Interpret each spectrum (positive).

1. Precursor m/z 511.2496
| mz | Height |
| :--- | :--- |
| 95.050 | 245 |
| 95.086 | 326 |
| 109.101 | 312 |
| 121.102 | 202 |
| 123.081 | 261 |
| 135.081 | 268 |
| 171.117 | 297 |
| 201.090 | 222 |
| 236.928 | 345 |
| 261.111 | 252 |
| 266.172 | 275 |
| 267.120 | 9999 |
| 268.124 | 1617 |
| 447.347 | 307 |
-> No formula scored well. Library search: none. RT = 445 s

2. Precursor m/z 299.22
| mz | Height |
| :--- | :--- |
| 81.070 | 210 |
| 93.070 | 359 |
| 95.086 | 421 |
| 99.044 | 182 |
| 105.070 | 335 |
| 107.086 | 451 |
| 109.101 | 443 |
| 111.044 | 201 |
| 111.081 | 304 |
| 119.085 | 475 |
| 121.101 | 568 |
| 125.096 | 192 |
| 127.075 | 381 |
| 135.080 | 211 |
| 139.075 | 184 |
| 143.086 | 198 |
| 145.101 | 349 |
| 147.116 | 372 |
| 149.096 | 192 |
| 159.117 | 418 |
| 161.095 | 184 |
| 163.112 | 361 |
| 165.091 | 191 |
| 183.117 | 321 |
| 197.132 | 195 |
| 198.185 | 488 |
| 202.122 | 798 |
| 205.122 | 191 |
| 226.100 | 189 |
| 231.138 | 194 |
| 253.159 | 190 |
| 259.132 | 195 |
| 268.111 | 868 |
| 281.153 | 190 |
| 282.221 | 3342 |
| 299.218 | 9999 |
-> Small ions: 121.101 C9H13+, 107.086 C8H11+, 95.086 C7H11+, 93.070 C7H9+, 81.070 C6H9+. No formula scored well. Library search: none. RT = 474 s

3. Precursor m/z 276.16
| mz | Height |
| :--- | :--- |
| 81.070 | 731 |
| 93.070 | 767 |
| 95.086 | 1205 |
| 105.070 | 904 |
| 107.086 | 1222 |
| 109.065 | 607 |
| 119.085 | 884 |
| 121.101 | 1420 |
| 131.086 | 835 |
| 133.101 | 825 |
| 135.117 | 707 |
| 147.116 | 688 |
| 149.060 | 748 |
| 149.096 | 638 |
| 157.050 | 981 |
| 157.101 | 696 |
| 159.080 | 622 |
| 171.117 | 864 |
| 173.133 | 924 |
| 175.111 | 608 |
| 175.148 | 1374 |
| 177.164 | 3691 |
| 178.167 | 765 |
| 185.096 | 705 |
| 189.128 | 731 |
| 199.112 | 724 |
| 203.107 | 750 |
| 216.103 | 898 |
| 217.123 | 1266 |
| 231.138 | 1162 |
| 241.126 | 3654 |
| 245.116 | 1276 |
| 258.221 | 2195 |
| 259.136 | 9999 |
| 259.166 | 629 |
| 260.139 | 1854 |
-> Small ions: 173.133 C13H17+, 171.117 C13H15+, 121.101 C9H13+, 107.086 C8H11+, 95.086 C7H11+. No formula scored well. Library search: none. RT = 456 s

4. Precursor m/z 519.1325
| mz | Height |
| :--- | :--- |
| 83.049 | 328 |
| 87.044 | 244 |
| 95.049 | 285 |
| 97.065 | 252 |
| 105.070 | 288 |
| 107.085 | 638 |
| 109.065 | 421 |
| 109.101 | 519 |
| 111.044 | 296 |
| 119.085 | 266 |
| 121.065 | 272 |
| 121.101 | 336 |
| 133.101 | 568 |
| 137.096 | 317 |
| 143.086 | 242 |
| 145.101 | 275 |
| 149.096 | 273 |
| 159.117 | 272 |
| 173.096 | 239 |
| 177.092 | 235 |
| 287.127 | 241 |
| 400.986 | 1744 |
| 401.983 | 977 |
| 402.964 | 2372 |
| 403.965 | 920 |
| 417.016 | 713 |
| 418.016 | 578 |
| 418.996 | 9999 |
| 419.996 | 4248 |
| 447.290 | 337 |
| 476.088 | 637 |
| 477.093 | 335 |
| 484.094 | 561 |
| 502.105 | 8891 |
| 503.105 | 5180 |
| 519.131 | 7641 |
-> Small ions: 133.101 C10H13+, 109.101 C8H13+, 107.085 C8H11+. No formula scored well. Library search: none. RT = 474 s

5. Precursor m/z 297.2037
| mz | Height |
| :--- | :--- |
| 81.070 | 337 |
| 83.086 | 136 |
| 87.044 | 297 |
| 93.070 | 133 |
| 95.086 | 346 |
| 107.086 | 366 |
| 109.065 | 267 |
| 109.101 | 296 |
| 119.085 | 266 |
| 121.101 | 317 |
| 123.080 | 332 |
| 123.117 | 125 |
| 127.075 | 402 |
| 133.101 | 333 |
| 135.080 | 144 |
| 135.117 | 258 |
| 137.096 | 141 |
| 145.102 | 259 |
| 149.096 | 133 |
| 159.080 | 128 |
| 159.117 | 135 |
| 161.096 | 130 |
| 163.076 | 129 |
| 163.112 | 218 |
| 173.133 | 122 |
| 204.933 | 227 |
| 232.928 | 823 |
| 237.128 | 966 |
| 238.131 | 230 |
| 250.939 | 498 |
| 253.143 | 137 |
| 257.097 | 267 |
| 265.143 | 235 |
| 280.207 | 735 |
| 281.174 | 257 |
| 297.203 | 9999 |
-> Small ions: 133.101 C10H13+, 121.101 C9H13+, 107.086 C8H11+, 95.086 C7H11+, 81.070 C6H9+. No formula scored well. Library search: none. RT = 487 s

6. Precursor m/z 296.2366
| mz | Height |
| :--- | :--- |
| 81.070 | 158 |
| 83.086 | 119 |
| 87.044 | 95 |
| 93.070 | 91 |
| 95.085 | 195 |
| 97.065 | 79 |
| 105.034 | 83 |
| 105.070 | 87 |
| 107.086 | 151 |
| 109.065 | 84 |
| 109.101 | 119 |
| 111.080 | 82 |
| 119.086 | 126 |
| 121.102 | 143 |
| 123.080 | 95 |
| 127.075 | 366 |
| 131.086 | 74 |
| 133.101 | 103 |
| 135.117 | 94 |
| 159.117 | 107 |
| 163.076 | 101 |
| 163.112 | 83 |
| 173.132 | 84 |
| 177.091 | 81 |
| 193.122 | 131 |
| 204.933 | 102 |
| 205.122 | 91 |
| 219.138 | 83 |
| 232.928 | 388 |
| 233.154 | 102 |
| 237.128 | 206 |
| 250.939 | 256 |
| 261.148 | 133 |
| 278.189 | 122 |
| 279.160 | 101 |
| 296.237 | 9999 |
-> Small ions: 121.102 C9H13+, 119.086 C9H11+, 107.086 C8H11+, 95.085 C7H11+, 81.070 C6H9+. No formula scored well. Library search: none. RT = 490 s

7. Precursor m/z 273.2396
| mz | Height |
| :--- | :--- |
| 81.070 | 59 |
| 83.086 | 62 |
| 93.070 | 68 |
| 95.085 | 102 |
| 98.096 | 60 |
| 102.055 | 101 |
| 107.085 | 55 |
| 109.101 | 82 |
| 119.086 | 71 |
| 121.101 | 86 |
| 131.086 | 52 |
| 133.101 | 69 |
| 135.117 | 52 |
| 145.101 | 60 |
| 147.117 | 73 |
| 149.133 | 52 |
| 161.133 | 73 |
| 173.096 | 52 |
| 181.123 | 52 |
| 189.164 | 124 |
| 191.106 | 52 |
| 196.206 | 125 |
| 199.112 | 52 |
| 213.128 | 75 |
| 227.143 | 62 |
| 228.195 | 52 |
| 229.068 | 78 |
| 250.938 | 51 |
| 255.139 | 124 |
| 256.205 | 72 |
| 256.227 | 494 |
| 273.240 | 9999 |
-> No formula scored well. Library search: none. RT = 495 s

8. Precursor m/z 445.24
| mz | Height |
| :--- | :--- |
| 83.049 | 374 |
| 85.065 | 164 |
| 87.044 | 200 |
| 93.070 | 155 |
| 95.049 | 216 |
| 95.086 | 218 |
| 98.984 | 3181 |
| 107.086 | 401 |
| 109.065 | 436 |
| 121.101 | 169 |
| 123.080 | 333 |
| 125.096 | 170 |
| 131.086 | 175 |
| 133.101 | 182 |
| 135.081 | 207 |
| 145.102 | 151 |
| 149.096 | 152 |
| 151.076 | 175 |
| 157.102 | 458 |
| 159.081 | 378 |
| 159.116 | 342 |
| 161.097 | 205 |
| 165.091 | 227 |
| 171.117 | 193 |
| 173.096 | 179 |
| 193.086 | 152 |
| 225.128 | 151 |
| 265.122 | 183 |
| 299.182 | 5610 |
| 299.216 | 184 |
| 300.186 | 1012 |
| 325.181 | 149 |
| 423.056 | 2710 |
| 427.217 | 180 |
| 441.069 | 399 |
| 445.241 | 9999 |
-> Small ions: 157.102 C12H13+, 107.086 C8H11+. No formula scored well. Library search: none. RT = 473 s

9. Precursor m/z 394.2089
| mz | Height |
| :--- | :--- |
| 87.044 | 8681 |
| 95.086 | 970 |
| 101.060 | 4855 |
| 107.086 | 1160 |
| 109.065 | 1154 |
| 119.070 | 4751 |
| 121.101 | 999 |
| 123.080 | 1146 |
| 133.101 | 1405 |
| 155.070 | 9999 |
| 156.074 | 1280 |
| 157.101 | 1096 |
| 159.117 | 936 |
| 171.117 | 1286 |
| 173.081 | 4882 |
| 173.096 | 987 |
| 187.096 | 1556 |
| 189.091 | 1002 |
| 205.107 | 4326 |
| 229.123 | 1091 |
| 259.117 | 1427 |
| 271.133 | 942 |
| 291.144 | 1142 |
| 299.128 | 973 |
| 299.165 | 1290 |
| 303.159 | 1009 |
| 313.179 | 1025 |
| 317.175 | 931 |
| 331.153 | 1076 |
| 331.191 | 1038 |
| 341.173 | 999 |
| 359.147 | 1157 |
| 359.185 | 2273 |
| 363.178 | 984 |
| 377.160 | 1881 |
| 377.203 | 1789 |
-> Small ions: 133.101 C10H13+, 119.070 C5H11O3+, 107.086 C8H11+, 95.086 C7H11+, 87.044 C4H7O2+. No formula scored well. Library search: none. RT = 452 s

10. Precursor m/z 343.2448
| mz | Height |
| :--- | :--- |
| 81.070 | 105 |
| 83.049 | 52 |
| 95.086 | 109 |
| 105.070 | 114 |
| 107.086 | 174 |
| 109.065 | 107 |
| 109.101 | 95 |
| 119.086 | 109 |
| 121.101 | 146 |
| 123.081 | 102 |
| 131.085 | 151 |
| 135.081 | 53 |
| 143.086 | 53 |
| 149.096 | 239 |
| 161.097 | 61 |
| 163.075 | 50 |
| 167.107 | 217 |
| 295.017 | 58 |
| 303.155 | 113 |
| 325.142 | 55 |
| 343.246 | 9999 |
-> Small ions: 119.086 C9H11+, 107.086 C8H11+, 105.070 C8H9+, 95.086 C7H11+, 81.070 C6H9+. No formula scored well. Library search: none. RT = 476 s

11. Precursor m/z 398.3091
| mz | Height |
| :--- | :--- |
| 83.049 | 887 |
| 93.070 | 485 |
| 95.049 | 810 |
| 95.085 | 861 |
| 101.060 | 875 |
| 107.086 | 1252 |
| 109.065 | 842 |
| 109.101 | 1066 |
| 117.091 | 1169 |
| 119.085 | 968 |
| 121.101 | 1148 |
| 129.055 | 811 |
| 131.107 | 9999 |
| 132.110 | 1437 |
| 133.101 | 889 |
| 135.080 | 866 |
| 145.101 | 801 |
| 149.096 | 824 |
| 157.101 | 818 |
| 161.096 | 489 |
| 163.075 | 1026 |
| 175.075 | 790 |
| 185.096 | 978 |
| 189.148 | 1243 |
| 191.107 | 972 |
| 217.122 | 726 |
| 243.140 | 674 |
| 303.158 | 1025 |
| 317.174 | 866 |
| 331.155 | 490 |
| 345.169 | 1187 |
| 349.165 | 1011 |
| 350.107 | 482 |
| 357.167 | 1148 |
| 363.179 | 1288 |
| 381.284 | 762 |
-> Small ions: 133.101 C10H13+, 121.101 C9H13+, 109.101 C8H13+, 107.086 C8H11+, 95.085 C7H11+. No formula scored well. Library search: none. RT = 457 s

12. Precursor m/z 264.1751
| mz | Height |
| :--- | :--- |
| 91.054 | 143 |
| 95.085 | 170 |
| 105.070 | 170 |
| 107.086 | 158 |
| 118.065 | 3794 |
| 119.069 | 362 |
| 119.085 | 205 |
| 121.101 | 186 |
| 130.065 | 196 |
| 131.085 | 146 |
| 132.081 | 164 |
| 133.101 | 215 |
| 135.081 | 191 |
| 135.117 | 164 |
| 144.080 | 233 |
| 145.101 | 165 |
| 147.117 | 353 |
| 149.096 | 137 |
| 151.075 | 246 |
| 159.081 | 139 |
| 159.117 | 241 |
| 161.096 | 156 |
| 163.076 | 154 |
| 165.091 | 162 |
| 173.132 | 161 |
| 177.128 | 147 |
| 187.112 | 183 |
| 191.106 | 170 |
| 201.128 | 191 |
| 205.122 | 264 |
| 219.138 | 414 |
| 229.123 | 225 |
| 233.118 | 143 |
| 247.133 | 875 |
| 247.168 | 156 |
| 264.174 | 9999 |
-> Small ions: 159.117 C12H15+, 133.101 C10H13+, 130.065 C9H8N+, 119.085 C9H11+, 118.065 C8H8N+. No formula scored well. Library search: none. RT = 448 s

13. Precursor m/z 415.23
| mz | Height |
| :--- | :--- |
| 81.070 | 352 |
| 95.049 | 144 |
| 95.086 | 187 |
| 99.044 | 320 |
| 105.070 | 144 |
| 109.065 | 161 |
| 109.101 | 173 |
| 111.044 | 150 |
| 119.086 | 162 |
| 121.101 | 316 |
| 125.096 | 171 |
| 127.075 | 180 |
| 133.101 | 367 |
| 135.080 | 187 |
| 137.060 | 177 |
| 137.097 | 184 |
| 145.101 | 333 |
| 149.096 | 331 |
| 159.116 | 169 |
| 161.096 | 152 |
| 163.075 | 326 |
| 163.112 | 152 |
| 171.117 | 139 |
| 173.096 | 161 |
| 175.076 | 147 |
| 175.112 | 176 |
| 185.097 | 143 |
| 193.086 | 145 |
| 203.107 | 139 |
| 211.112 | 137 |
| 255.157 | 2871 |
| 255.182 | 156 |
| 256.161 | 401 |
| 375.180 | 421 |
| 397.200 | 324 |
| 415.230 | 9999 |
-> Small ions: 145.101 C11H13+, 133.101 C10H13+, 109.101 C8H13+, 95.086 C7H11+, 81.070 C6H9+. No formula scored well. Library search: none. RT = 492 s

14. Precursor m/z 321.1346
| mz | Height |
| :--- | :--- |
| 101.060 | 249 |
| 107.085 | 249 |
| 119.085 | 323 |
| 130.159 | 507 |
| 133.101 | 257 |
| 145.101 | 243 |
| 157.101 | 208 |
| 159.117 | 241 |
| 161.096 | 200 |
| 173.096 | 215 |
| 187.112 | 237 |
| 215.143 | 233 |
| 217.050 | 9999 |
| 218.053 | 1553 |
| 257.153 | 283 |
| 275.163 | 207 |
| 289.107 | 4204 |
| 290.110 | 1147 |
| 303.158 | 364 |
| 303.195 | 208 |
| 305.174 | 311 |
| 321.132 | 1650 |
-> Small ions: 130.159 C8H20N+. No formula scored well. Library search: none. RT = 461 s

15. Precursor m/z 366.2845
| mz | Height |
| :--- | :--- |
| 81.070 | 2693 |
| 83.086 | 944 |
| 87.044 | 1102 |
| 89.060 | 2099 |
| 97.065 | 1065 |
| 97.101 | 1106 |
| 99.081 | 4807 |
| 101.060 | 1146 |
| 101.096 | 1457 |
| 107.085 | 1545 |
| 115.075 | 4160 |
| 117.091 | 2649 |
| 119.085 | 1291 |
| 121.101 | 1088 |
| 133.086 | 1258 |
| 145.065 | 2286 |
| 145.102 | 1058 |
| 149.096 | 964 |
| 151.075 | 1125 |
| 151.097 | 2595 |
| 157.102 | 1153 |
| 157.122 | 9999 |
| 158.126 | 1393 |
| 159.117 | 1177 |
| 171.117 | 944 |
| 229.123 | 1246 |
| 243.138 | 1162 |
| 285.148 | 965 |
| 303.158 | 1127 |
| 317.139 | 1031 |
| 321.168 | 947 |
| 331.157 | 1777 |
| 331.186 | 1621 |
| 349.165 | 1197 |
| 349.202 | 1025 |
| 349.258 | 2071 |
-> Small ions: 157.102 C12H13+, 107.085 C8H11+, 97.101 C7H13+, 89.060 C4H9O2+, 81.070 C6H9+. No formula scored well. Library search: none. RT = 491 s

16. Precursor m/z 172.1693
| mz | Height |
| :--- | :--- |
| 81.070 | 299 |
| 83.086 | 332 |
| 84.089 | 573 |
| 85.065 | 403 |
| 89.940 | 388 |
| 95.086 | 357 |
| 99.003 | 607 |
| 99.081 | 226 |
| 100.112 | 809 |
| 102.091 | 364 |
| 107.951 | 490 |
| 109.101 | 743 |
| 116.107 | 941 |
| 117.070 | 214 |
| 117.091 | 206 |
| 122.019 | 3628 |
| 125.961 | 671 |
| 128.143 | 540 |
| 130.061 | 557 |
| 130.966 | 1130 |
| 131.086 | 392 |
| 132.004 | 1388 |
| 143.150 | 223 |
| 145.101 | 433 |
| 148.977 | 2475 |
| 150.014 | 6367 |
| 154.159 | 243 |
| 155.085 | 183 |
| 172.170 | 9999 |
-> Small ions: 128.143 C8H18N+, 100.112 C6H14N+, 83.086 C6H11+. No formula scored well. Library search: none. RT = 493 s

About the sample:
Source given for the study: environmental samples
Acquired on: Q Exactive
Preparation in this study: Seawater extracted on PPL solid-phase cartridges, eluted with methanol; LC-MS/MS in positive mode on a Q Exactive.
Extract: PPL solid-phase extraction
Method: positive mode
Material: seawater dissolved organic matter
Project: Marine DOM Hawaii K-Bay Survey
MassIVE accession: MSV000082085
